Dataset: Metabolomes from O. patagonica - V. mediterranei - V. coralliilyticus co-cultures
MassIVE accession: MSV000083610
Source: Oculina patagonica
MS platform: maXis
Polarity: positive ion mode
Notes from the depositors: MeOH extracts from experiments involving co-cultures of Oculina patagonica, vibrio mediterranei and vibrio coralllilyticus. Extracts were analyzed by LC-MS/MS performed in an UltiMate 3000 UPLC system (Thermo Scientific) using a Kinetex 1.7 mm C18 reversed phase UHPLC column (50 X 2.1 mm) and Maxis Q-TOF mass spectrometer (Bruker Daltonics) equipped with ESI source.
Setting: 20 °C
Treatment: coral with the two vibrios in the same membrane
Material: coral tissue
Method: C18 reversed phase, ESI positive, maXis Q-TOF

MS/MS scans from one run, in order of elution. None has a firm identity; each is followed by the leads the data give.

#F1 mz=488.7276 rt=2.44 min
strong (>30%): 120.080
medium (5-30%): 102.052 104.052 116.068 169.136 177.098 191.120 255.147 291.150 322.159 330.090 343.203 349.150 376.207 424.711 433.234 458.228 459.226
Neutral losses: CH2O2 + H2O to 424.711.

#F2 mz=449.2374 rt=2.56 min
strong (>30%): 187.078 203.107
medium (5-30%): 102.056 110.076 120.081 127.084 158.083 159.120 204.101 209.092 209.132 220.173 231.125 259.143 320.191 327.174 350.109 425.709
Ion C22H33N4O6+, likely [M+H]+ of C22H32N4O6; structure open. A better scan would help confirm this. Estimated probability 0.88.
Chance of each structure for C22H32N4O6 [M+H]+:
  CCC(C)C(NC(=O)CN)C(=O)N1CCCC1C(=O)NC(Cc1ccc(O)cc1)C(=O)O (in silico): 14%
  other: 86%
Annotated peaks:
  102.056 = C4H8NO2+
  120.081 = C8H10N+
  203.107 = C13H15O2+
  204.101 = C12H14NO2+
  209.092 = C10H13N2O3+
  209.132 = C16H17+
  231.125 = C12H15N4O+
  259.143 = C15H19N2O2+

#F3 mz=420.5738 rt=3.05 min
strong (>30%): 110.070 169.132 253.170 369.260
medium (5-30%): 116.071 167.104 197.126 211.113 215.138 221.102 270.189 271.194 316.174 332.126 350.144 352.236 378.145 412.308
Low-mass fragments fit 116.071 C5H10NO2+.

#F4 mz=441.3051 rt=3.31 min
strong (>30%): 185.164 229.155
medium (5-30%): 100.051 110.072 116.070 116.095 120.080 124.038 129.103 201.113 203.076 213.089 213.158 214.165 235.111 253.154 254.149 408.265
Low-mass fragments fit 129.103 C6H13N2O+, 116.070 C5H10NO2+.

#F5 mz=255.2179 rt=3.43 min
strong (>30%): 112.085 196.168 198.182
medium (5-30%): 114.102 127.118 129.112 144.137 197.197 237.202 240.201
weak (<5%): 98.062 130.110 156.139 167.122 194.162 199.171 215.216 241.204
The ion is C13H27N4O+. A better scan would help confirm this.

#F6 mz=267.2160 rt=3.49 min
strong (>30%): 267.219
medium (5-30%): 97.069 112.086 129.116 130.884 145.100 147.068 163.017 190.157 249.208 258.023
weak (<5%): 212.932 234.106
Ranked ion formulas (unconfirmed): C14H27N4O+, score 0.54. The first would be C14H26N4O as [M+H]+. Assuming C14H27N4O+: assigned ions: 249.208 C14H25N4+, 145.100 C11H13+, 112.086 C5H10N3+.

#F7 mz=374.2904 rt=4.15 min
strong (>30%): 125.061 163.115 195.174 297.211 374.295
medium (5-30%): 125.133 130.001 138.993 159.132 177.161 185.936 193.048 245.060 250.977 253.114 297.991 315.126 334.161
Low-mass fragments fit 125.133 C9H17+, 125.061 C7H9O2+.

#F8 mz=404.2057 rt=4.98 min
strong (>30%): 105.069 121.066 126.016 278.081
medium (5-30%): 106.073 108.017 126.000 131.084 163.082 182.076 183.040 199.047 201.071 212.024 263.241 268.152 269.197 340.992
Tentative composition C22H30NO6+.

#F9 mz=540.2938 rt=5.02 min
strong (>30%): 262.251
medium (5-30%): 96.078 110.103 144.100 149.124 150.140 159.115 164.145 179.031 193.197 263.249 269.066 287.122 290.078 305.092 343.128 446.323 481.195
Low-mass fragments fit 164.145 C11H18N+.

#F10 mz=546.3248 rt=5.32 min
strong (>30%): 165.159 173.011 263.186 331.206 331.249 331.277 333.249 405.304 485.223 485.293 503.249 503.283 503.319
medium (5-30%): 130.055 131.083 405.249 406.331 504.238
Neutral losses: HNCO to 503.319, C2H8NO4P to 405.304.

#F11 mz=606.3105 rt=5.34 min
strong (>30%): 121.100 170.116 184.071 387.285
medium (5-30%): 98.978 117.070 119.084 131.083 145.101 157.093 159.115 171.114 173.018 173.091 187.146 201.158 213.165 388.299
Low-mass fragments fit 145.101 C11H13+, 117.070 C9H9+.

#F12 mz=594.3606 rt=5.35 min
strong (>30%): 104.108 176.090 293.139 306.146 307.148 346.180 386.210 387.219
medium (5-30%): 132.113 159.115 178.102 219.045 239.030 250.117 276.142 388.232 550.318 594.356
Low-mass fragments fit 132.113 C5H14N3O+, 104.108 C5H14NO+. Often a marker: 104.108 (choline); isomers are possible.

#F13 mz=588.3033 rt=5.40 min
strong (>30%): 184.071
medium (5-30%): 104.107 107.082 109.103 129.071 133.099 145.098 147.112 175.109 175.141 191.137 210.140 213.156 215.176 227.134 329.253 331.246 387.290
Low-mass fragments fit 147.112 C6H15N2O2+, 129.071 C10H9+, 104.107 C5H14NO+.

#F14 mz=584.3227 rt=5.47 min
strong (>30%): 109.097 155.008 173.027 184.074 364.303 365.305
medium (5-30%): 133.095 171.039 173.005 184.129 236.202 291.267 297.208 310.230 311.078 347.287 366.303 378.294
Low-mass fragments fit 171.039 C6H7N2O4+.

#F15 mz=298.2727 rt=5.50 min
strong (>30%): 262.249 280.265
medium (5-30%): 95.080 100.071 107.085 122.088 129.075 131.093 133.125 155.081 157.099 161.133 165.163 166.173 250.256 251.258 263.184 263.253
The ion is C18H36NO2+.

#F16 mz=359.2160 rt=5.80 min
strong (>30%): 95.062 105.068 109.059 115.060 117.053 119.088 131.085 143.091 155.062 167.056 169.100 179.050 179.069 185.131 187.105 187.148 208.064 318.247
Tentative composition C20H32NaO4+. A better scan would help confirm this. Some main peaks are unassigned, so the spectrum may be mixed.

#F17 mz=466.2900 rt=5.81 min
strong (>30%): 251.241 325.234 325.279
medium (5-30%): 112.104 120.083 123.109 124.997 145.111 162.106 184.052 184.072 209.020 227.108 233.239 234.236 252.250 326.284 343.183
Tentative composition C22H45NO7P+. Some main peaks are unassigned, so the spectrum may be mixed.

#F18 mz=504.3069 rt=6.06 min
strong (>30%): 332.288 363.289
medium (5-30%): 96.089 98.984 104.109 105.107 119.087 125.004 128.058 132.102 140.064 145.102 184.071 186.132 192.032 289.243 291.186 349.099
Tentative composition C25H47NO7P+.

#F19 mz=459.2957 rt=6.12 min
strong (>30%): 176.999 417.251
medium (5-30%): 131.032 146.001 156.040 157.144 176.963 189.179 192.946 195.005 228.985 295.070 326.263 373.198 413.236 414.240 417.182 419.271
Neutral losses: C3H6 to 417.251, C2H7N to 414.240. Low-mass fragments fit 157.144 C7H17N4+.

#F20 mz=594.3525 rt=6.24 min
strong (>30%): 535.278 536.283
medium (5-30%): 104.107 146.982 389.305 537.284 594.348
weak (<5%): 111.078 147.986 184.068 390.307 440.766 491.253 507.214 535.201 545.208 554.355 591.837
Tentatively the lipid LPC 22:4 (C30H54NO7P, [M+Na]+). Estimated probability 0.52.
Annotated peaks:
  104.107 = C5H14NO+
  146.982 = C2H5NaO4P+
  491.253 = C25H41NaO6P+
  535.278 = C27H45NaO7P+ (loss of C3H9N)
  594.348 = C30H54NNaO7P+ (precursor)

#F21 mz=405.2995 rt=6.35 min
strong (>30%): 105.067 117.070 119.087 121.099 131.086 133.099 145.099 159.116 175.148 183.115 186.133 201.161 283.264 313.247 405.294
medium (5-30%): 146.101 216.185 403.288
Low-mass fragments fit 131.086 C10H11+, 117.070 C9H9+.

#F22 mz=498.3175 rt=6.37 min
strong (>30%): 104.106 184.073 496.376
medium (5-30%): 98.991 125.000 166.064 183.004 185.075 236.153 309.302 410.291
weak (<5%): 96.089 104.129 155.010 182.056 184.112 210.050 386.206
Tentative composition C23H49NO8P+. Likely class: Glycerophospholipids. Estimated probability 0.74.
Annotated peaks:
  104.106 = C5H14NO+
  125.000 = C2H6O4P+
  166.064 = C5H13NO3P+
  183.004 = C4H8O6P+
  184.073 = C5H15NO4P+
  184.112 = C13H14N+
  410.291 = C23H40NO5+ (loss of H9O3P)

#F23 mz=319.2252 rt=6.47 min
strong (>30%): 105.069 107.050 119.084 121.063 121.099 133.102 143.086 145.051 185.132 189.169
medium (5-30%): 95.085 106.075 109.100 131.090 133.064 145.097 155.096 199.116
The ion is C18H32NaO3+. This ion alone may not settle the call.

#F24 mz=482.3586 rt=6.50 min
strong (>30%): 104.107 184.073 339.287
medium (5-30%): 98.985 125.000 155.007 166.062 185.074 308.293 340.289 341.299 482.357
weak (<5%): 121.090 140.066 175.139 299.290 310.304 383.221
Probably LPC O-16:0, C24H52NO6P, as [M+H]+. Estimated probability 0.71.
Annotated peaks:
  98.985 = H4O4P+
  104.107 = C5H14NO+
  125.000 = C2H6O4P+
  166.062 = C5H13NO3P+
  184.073 = C5H15NO4P+
  339.287 = C21H39O3+
  482.357 = C24H53NO6P+ (precursor)

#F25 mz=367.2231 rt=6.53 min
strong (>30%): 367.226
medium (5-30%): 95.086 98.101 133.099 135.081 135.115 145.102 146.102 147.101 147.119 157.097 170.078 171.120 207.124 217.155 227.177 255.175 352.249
Tentative composition C22H32NaO3+. This ion alone may not settle the call.
